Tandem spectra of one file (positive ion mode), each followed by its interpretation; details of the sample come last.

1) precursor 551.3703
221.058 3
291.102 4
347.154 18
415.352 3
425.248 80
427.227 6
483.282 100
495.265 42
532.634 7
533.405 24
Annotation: Ion formula probably C35H51O5+. A better scan would help confirm this. Some main peaks are unassigned, so the spectrum may be mixed. Observed at 13.9 min.

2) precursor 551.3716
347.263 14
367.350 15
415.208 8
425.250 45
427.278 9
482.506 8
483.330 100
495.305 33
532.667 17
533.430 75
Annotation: Ion formula probably C35H51O5+. A better scan would help confirm this. Some main peaks are unassigned, so the spectrum may be mixed. Observed at 13.8 min.

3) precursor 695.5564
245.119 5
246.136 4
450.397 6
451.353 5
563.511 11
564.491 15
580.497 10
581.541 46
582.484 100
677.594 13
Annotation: Reads as inorganic or metal-containing ion. A better scan would help confirm this. Observed at 14.2 min.

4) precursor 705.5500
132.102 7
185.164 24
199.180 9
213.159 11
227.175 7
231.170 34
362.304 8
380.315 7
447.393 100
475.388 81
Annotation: Candidate ion formulas, none certain: C38H78N2O7P+ (95% of fragment height). If right, neutral C38H77N2O7P, [M+H]+. If C38H78N2O7P+: peaks explained: 475.388 C27H56O4P+, 447.393 C26H56O3P+, 380.315 C23H42NO3+, 362.304 C23H40NO2+, 231.170 C11H23N2O3+, 227.175 C12H23N2O2+, 213.159 C11H21N2O2+, 199.180 C11H23N2O+, 185.164 C10H21N2O+, 132.102 C6H14NO2+. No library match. Observed at 13.8 min.

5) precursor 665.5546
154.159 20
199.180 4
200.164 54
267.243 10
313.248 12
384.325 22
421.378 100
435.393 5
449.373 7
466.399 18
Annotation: Low-mass fragments fit 154.159 C10H20N+. Candidate ion formulas, none certain: C38H73N4O5+ (90% of fragment height). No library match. Observed at 14.1 min.

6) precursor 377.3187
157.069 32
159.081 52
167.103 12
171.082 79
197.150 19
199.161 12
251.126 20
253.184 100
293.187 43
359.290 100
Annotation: Ion formula probably C28H41+. A better scan would help confirm this. Some main peaks are unassigned, so the spectrum may be mixed. Observed at 14.1 min.

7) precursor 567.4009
95.085 9 C7H11+
109.101 12 C8H13+
167.034 7 C8H7O4+
223.096 37 C12H15O4+
239.091 100 C12H15O5+
289.143 10 C17H21O4+
295.153 46 C16H23O5+
345.205 8 C21H29O4+
357.206 7 C22H29O4+
567.406 16 C36H55O5+ precursor
Annotation: Tentatively Furoadhyperforin B, CCC(C)C(=O)C12C(=O)C3=C(OC(C(C)(C)O)C3)C(CC=C(C)C)(CC(CC=C(C)C)C1(C)CCC=C(C)C)C2=O or a related isomer (C36H54O5, [M+H]+). Class: Prenol lipids. Observed at 13.9 min.

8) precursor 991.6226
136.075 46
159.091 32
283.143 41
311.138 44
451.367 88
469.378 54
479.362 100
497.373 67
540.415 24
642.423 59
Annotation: Low-mass fragments fit 159.091 C10H11N2+, 136.075 C8H10NO+. Formula: undetermined. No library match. Observed at 14.3 min.

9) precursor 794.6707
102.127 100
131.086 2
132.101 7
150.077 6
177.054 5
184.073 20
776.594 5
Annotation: Low-mass fragments fit 132.101 C6H14NO2+, 102.127 C6H16N+. Formula: undetermined. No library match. Observed at 14.3 min.

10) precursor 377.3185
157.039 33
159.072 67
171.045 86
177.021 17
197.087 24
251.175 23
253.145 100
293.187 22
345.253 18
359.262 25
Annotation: The ion is C28H41+. A better scan would help confirm this. Some main peaks are unassigned, so the spectrum may be mixed. Observed at 13.9 min.

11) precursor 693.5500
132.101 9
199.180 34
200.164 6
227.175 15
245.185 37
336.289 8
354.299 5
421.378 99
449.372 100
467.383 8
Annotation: Low-mass fragments fit 132.101 C6H14NO2+. Candidate ion formulas, none certain: C37H78N2O7P+ (98% of fragment height). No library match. Observed at 14.1 min.

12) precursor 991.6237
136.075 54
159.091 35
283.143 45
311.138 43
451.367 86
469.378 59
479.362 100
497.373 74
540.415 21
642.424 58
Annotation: Low-mass fragments fit 159.091 C10H11N2+, 136.075 C8H10NO+. Formula: undetermined. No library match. Observed at 13.9 min.

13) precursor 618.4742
95.085 9 C7H11+
109.101 9 C8H13+
123.116 5 C9H15+
124.006 15 C2H6NO3S+
177.054 4
252.268 5 C17H34N+
284.258 5 C17H34NO2+
334.240 100 C17H36NO3S+
352.251 30 C17H38NO4S+
600.464 37 C34H66NO5S+ (loss of H2O)
Annotation: Tentatively CCCCCCCCCCCC=CCCCCCCC(O)C(=O)NC(CS(=O)(=O)O)C(O)CCCCCCCCCC or a related isomer (C34H67NO6S, [M+H]+). Observed at 14.1 min.

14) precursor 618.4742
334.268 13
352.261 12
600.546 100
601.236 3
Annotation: The ion is C34H68NO6S+. A better scan would help confirm this. Some main peaks are unassigned, so the spectrum may be mixed. Observed at 14.1 min.

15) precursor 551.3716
135.117 13 C10H15+
221.080 25 C12H13O4+
275.128 13 C16H19O4+
277.143 16 C16H21O4+
293.138 35 C16H21O5+
359.184 20 C21H27O5+
427.246 38 C26H35O5+
483.305 15
495.310 13 C31H43O5+ (loss of C4H8)
533.278 100
Annotation: Ion formula probably C35H51O5+. Observed at 13.8 min.
Structure candidates for C35H50O5 [M+H]+, most likely first: CC(C)=CCCC1(C)C(CC=C(C)C)CC2(CC=C(C)C)C(=O)C1(C(=O)C(C)C)C(=O)C1=C2OC(C)(C)C2OC12 (in silico), p=6%; CC(C)=CCCC(C)=CCC12CC3C(C4OC4(C)C)C(CC=C(C)C)(C1=O)C(=O)C(C(=O)C(C)C)(C2=O)C3(C)C, p=4%; not listed, p=90%

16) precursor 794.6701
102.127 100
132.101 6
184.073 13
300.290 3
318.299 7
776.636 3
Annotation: Low-mass fragments fit 132.101 C6H14NO2+, 102.127 C6H16N+. Formula: undetermined. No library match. Observed at 14.1 min.

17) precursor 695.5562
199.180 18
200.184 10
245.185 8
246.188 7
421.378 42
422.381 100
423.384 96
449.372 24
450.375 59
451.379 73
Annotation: Reads as inorganic or metal-containing ion. A better scan would help confirm this. Observed at 14.0 min.

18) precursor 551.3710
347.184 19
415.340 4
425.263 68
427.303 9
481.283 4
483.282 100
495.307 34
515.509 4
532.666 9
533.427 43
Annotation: Ion formula probably C35H51O5+. A better scan would help confirm this. Some main peaks are unassigned, so the spectrum may be mixed. Observed at 14.1 min.

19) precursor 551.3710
203.179 28 C15H23+
221.080 80 C12H13O4+
277.142 22 C16H21O4+
279.122 35 C15H19O5+
293.138 38 C16H21O5+
357.205 22 C22H29O4+
359.184 26 C21H27O5+
427.247 74 C26H35O5+
483.309 44 C30H43O5+ (loss of C5H8)
533.278 100
Annotation: Ion formula probably C35H51O5+. Class: Prenol lipids. Observed at 14.1 min.
Structure candidates for C35H50O5 [M+H]+, most likely first: CC(C)=CCCC1(C)C(CC=C(C)C)CC2(CC=C(C)C)C(=O)C1(C(=O)C(C)C)C(=O)C1=C2OC(C)(C)C2OC12 (in silico), p=6%; CC(C)=CCCC(C)=CCC12CC3C(C4OC4(C)C)C(CC=C(C)C)(C1=O)C(=O)C(C(=O)C(C)C)(C2=O)C3(C)C, p=4%; not listed, p=90%

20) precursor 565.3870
235.096 24 C13H15O4+
289.142 42 C17H21O4+
291.158 100 C17H23O4+
307.153 27 C17H23O5+
345.206 24 C21H29O4+
373.200 30 C22H29O5+
423.252 36 C27H35O4+
441.263 34 C27H37O5+
497.325 39 C31H45O5+ (loss of C5H8)
565.387 46 C36H53O5+ precursor
Annotation: C36H53O5+; most likely C36H52O5 as [M+H]+. No structure assigned. Observed at 14.2 min.

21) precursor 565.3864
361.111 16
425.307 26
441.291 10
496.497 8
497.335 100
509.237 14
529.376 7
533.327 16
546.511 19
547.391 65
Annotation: The ion is C36H53O5+. A better scan would help confirm this. Some main peaks are unassigned, so the spectrum may be mixed. Observed at 14.1 min.

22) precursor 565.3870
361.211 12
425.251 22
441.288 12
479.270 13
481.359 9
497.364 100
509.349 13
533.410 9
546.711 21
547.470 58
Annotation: The ion is C36H53O5+. A better scan would help confirm this. Some main peaks are unassigned, so the spectrum may be mixed. Observed at 14.2 min.

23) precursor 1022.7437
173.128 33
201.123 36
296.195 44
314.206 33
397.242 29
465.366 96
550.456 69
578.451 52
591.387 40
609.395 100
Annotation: Low-mass fragments fit 173.128 C8H17N2O2+. Formula: undetermined. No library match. Observed at 13.9 min.

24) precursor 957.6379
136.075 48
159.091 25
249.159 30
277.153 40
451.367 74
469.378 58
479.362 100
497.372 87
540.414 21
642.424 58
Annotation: Low-mass fragments fit 159.091 C10H11N2+, 136.075 C8H10NO+. Formula: undetermined. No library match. Observed at 13.9 min.

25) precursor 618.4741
334.235 13
352.229 11
600.461 100 C34H66NO5S+ (loss of H2O)
601.310 3
Annotation: Ion formula probably C34H68NO6S+. Class: Fatty Acyls. Observed at 13.9 min.

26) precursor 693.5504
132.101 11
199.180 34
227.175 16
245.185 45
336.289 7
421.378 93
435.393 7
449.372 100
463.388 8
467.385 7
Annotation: Low-mass fragments fit 132.101 C6H14NO2+. Candidate ion formulas, none certain: C37H78N2O7P+ (93% of fragment height). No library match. Observed at 14.3 min.

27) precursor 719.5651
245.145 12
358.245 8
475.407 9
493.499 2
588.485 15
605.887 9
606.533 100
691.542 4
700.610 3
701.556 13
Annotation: Precursor loses H2O to 701.556. Candidate ion formulas, none certain: C39H80N2O7P+ (78% of fragment height). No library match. Observed at 14.2 min.

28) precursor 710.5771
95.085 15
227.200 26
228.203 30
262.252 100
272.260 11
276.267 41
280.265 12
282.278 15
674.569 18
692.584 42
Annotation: Low-mass fragments fit 95.085 C7H11+. Formula: undetermined. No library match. Observed at 14.0 min.

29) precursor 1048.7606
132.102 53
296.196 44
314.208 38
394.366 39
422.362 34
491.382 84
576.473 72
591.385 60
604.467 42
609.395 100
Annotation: Low-mass fragments fit 132.102 C6H14NO2+. Formula: undetermined. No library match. Observed at 14.3 min.

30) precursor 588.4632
95.085 2
109.101 3
124.006 16 C2H6NO3S+
252.268 2
254.247 2
334.240 100 C17H36NO3S+
352.250 72 C17H38NO4S+
570.453 21 C33H64NO4S+ (loss of H2O)
588.464 8 C33H66NO5S+ precursor
Annotation: Tentatively CCCCCCC=CCCCCCCCC(=O)NC(CS(=O)(=O)O)C(O)CCCCCCCCCCCCCC or a related isomer (C33H65NO5S, [M+H]+). Observed at 13.9 min.
Structure candidates for C33H65NO5S [M+H]+, most likely first: CCCCCCC=CCCCCCCCC(=O)NC(CS(=O)(=O)O)C(O)CCCCCCCCCCCCCC, p=59%; not listed, p=41%

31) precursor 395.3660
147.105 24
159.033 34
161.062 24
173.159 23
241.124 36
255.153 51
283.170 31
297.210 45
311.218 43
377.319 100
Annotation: Ion formula probably C29H47+. A better scan would help confirm this. Some main peaks are unassigned, so the spectrum may be mixed. Observed at 14.1 min.

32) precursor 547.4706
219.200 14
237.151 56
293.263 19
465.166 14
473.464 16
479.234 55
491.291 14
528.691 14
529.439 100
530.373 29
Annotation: The ion is C35H63O4+. A better scan would help confirm this. Some main peaks are unassigned, so the spectrum may be mixed. Observed at 14.2 min.

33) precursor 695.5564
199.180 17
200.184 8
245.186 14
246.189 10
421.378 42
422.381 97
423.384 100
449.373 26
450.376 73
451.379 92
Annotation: Reads as inorganic or metal-containing ion. A better scan would help confirm this. Observed at 14.2 min.

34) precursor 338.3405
95.085 20 C7H11+
97.101 31 C7H13+
109.101 19 C8H13+
111.116 22 C8H15+
114.091 26 C6H12NO+
128.107 19 C7H14NO+
135.116 20 C10H15+
304.307 100
322.318 97
338.341 98 C22H44NO+ precursor
Annotation: The ion is C22H44NO+. Observed at 14.3 min.

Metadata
Source given for the study: soil microbial community
Acquired on: LTQ Orbitrap Velos Pro
Material: arid grassland soil
Time: 10 min after wet-up
Treatment: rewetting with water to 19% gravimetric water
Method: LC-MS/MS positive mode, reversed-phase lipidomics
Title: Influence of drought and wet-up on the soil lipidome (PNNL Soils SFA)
